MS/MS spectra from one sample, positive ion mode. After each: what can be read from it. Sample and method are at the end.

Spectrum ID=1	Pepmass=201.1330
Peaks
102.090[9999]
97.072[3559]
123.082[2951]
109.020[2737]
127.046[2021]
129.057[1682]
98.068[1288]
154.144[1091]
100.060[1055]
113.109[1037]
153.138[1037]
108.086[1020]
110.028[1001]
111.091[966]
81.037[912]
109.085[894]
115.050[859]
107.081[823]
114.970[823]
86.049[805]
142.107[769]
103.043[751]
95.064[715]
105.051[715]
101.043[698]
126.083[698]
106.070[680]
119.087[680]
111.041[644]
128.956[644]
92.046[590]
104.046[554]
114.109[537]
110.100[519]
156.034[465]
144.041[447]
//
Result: Small ions: 115.050 C4H7N2O2+, 107.081 C3H11N2O2+. It comes off at 316 s.

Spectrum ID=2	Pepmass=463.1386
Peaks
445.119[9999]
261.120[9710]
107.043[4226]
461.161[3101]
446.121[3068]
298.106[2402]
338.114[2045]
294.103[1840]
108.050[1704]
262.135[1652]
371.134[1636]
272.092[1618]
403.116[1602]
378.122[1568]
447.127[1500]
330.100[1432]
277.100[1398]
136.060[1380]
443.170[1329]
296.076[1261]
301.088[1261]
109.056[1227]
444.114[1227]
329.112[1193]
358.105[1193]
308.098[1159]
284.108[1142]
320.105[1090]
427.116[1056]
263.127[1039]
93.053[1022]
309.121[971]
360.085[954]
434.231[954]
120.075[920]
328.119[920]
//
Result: Mass differences fit 2 H2O to 427.116, C2H4O2 to 403.116, C6H10O5 to 301.088. It comes off at 323 s.

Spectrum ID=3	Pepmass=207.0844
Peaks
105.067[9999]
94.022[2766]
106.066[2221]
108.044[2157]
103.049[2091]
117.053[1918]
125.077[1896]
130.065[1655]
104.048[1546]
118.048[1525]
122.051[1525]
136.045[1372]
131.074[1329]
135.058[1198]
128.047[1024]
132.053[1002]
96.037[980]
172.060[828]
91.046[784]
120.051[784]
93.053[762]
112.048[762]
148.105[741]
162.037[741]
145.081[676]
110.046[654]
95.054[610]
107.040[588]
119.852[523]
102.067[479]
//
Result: Mass differences fit C2H5NO2 to 132.053. Small ions: 130.065 C9H8N+. It comes off at 331 s.

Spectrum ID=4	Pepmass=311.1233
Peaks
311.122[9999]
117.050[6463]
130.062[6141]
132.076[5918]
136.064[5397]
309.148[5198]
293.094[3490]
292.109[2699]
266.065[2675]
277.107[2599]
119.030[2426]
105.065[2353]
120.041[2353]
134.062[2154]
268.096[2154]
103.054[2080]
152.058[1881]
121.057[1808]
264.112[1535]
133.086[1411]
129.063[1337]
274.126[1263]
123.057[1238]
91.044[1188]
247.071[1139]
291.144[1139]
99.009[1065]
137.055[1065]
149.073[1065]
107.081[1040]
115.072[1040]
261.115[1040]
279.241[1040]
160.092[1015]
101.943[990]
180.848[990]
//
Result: Mass differences fit C2H7N to 266.065. Small ions: 107.081 C3H11N2O2+, 105.065 C3H9N2O2+, 103.054 C8H7+, 99.009 C4H3O3+. It comes off at 334 s.

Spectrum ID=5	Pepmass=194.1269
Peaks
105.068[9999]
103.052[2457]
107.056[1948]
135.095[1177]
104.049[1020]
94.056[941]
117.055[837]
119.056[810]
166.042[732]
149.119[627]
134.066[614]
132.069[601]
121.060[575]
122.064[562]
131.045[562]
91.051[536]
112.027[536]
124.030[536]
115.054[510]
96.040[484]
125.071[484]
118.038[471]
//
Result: Small ions: 104.049 C7H6N+. It comes off at 339 s.

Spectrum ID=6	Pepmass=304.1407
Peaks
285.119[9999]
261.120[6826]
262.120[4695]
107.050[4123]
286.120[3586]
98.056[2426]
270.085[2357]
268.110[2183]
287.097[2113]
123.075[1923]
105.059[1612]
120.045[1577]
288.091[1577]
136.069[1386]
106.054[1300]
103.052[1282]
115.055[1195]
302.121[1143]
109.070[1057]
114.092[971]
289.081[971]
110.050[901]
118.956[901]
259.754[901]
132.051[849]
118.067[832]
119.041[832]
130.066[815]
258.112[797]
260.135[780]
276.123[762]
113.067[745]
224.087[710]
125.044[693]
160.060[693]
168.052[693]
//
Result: Small ions: 130.066 C9H8N+, 107.050 C7H7O+. It comes off at 340 s.

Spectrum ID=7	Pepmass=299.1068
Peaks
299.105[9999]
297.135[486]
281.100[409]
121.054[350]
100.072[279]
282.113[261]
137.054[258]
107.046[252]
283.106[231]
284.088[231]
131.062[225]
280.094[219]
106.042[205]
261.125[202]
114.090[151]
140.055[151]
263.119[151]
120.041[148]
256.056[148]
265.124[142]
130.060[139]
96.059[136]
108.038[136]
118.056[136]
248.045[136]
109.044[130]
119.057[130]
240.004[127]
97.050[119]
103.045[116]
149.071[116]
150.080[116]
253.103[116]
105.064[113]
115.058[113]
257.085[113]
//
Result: Mass differences fit CH2O2 to 253.103, C6H10O5 to 137.054. It comes off at 341 s.

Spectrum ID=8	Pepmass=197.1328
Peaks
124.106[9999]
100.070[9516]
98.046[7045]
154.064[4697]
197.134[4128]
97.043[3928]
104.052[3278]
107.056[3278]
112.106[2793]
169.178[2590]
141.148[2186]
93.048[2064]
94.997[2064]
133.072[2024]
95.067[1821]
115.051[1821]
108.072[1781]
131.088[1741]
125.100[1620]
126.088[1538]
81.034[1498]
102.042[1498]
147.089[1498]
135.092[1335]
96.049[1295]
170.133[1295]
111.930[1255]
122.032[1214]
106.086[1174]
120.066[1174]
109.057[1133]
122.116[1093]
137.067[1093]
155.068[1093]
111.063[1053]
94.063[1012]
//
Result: Small ions: 106.086 C4H12NO2+. It comes off at 343 s.

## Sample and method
Source: Niallia circulans
Acquired on: micrOTOF-Q II
Study design: Marine bacterial isolates were grown in A1 liquid medium and extracted with ethyl acetate for molecular networking. The runs cover different isolates plus a medium control.
Preparation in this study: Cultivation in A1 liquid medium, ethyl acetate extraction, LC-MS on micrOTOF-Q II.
Medium: A1 liquid medium
Material: culture extract
Extract: ethyl acetate
Title: Dataset Creation from GNPS Molcular Networking - LOTE03
Tags: Marine, Bacteria
Repository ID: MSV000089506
